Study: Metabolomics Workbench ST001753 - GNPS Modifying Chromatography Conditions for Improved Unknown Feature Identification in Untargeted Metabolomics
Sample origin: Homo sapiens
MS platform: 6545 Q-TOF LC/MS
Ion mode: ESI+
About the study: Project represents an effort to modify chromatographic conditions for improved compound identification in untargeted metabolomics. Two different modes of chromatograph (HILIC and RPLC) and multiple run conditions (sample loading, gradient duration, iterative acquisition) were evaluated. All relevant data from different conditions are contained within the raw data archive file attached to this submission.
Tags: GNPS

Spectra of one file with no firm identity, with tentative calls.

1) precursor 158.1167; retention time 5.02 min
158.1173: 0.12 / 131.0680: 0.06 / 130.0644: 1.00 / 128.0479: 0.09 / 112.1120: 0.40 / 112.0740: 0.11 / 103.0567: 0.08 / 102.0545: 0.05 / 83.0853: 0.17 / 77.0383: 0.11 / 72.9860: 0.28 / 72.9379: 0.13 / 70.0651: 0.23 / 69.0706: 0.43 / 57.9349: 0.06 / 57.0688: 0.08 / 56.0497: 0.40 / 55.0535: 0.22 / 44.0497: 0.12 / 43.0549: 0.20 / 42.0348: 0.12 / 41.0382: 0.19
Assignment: C8H16NO2+; most likely C8H15NO2 as [M+H]+. No structure assigned. Estimated probability 0.73.
Fragment ions: 158.1173 C8H16NO2+ (precursor); 112.1120 C7H14N+ (CH2O2 lost); 102.0545 C4H8NO2+ (C4H8 lost); 83.0853 C6H11+ (C2H5NO2 lost); 77.0383 C6H5+ (C2H11NO2 lost); 70.0651 C4H8N+ (C4H8O2 lost); 69.0706 C5H9+ (C3H7NO2 lost); 57.0688 C4H9+; 56.0497 C3H6N+; 55.0535 C4H7+; 44.0497 C2H6N+; 43.0549 C3H7+; 41.0382 C3H5+

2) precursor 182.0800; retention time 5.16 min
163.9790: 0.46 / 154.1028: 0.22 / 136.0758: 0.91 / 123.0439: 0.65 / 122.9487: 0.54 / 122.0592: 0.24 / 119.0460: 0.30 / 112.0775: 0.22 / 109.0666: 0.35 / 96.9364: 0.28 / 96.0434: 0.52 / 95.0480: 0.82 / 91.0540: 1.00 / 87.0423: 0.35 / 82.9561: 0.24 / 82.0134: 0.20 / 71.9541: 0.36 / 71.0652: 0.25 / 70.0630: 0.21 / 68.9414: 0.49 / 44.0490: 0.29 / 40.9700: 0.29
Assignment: Neutral losses: C2H4O2 to 122.0592. Small ions: 136.0758 C8H10NO+, 123.0439 C7H7O2+, 91.0540 C7H7+, 44.0490 C2H6N+. Commonly read as 136.0758 (tyrosine immonium), 91.0540 (benzyl or tropylium), though other structures fit.

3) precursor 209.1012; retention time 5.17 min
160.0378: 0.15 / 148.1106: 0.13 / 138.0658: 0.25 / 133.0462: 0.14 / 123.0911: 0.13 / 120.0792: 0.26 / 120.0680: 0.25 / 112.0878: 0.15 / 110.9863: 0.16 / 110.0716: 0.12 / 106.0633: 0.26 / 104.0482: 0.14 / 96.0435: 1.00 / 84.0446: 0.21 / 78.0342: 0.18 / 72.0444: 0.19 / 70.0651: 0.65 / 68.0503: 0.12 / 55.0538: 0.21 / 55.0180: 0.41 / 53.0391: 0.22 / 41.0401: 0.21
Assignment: Small ions: 138.0658 C6H8N3O+, 123.0911 C7H11N2+, 110.0716 C5H8N3+, 84.0446 C4H6NO+, 72.0444 C3H6NO+, 70.0651 C4H8N+, 55.0538 C4H7+, 55.0180 C3H3O+. Commonly read as 84.0446 (glutamate or glutamine fragment), 70.0651 (proline immonium), though other structures fit.

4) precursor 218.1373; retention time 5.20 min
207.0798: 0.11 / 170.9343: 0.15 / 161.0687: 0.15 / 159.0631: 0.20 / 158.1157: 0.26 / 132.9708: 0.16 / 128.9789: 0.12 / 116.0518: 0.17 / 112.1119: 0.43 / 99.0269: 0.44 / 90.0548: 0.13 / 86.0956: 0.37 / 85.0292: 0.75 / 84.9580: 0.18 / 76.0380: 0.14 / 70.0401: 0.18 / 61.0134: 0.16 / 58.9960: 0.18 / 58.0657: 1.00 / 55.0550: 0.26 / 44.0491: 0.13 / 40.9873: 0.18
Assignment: Neutral losses: C3H9N to 159.0631, C2H4O2 to 158.1157, C5H8O4 to 86.0956. Small ions: 112.1119 C7H14N+, 90.0548 C3H8NO2+, 70.0401 C2H4N3+, 44.0491 C2H6N+.

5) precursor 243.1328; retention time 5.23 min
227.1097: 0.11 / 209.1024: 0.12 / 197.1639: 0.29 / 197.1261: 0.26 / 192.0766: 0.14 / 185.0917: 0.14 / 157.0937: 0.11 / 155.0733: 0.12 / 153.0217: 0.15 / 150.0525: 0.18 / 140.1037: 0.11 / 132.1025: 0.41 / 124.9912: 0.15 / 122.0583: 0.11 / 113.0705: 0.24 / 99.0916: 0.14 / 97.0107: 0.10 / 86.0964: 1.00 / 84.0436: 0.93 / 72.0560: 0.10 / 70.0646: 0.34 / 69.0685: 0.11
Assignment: Neutral losses: CH2O2 to 197.1261. Small ions: 113.0705 C5H9N2O+, 99.0916 C5H11N2+, 86.0964 C5H12N+, 72.0560 C2H6N3+, 70.0646 C4H8N+. Commonly read as 86.0964 (leucine or isoleucine immonium), 70.0646 (proline immonium), though other structures fit.

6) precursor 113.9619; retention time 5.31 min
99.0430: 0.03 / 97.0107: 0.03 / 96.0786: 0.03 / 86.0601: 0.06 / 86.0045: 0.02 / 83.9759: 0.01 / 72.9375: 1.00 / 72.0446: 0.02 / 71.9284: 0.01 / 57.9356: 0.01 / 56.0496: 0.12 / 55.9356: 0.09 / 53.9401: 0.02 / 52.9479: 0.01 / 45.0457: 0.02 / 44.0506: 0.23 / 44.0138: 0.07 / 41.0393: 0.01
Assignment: Unassigned.

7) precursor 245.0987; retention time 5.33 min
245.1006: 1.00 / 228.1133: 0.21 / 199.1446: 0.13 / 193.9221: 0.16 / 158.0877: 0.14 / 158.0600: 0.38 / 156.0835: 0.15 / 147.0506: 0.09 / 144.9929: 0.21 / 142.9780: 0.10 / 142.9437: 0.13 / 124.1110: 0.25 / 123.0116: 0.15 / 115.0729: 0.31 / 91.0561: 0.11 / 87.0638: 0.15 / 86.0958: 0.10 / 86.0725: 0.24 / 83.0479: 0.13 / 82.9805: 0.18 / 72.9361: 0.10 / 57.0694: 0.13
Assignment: Small ions: 86.0958 C5H12N+, 57.0694 C4H9+. Commonly read as 86.0958 (leucine or isoleucine immonium), though other structures fit.

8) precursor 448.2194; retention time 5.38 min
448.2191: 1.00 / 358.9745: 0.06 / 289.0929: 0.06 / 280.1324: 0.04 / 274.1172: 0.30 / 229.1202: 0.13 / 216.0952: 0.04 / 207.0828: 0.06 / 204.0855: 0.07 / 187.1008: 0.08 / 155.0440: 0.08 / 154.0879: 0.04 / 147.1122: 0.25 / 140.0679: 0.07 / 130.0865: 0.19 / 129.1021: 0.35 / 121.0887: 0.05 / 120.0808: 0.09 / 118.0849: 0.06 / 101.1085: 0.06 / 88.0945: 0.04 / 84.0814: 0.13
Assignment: Small ions: 147.1122 C6H15N2O2+, 130.0865 C6H12NO2+, 129.1021 C6H13N2O+, 120.0808 C8H10N+. Commonly read as 120.0808 (phenylalanine immonium), though other structures fit.

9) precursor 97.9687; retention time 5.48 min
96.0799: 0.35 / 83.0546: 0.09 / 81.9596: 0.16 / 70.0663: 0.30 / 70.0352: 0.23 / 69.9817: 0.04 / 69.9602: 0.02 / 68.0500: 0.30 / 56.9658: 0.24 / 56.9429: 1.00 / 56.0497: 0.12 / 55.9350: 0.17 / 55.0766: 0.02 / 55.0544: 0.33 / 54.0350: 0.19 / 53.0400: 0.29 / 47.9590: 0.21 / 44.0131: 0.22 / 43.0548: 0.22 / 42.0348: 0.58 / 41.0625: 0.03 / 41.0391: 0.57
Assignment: Not annotated.

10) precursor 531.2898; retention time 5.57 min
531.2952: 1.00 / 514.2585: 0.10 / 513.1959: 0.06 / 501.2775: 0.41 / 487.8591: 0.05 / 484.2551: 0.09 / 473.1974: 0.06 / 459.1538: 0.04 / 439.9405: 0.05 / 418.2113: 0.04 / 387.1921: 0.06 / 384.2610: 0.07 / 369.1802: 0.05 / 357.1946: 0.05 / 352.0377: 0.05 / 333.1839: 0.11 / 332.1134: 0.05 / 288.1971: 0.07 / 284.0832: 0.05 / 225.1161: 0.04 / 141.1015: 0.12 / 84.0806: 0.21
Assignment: Neutral losses: CH2O to 501.2775. Small ions: 84.0806 C5H10N+. Commonly read as 84.0806 (lysine or pipecolate immonium), though other structures fit.

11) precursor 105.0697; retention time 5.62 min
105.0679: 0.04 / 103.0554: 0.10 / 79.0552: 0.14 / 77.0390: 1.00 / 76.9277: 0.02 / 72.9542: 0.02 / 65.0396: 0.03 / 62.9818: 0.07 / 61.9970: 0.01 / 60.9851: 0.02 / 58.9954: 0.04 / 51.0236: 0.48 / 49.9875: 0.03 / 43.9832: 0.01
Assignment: Ion formula probably C8H9+. This spectrum alone may not be enough to confirm it. Estimated probability 0.72.
Fragment ions: 77.0390 C6H5+ (C2H4 lost); 51.0236 C4H3+ (C4H6 lost)

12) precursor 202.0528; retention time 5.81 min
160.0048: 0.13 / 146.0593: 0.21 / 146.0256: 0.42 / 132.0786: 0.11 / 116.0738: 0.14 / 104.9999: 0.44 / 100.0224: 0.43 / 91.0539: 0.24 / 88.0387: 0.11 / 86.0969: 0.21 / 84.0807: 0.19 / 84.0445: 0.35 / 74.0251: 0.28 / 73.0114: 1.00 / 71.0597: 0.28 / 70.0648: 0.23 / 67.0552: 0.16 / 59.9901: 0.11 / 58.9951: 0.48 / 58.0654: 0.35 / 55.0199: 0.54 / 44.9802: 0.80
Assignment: Neutral losses: C3H6 to 160.0048. Small ions: 91.0539 C7H7+, 84.0807 C5H10N+, 84.0445 C4H6NO+, 70.0648 C4H8N+, 58.0654 C3H8N+. Commonly read as 91.0539 (benzyl or tropylium), 84.0807 (lysine or pipecolate immonium), 84.0445 (glutamate or glutamine fragment), though other structures fit.

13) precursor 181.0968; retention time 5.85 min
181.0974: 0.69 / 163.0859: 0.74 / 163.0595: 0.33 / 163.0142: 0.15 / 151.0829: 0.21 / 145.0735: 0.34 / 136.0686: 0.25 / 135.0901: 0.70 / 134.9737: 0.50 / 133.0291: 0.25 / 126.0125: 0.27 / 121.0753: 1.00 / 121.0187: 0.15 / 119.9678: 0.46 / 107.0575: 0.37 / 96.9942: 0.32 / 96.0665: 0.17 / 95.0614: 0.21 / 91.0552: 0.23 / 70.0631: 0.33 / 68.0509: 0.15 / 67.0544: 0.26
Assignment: Ion formula probably C9H13N2O2+.

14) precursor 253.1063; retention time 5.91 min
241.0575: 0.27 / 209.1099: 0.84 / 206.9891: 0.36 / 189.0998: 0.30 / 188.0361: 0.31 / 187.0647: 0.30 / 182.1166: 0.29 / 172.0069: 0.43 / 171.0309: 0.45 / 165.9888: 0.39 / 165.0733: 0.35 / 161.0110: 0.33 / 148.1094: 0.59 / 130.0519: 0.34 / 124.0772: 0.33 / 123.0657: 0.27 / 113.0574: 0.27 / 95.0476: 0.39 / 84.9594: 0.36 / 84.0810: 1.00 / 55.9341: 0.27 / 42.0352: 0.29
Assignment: Small ions: 84.0810 C5H10N+. Commonly read as 84.0810 (lysine or pipecolate immonium), though other structures fit.

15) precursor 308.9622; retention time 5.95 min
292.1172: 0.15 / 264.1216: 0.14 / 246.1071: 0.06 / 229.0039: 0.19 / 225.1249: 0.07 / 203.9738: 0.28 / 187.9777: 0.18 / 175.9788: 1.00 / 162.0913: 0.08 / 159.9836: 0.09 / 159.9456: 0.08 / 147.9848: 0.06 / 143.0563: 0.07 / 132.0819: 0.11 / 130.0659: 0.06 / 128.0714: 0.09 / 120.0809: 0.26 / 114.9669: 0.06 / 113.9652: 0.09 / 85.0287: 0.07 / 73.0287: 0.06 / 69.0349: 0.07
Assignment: Small ions: 85.0287 C4H5O2+, 73.0287 C3H5O2+.
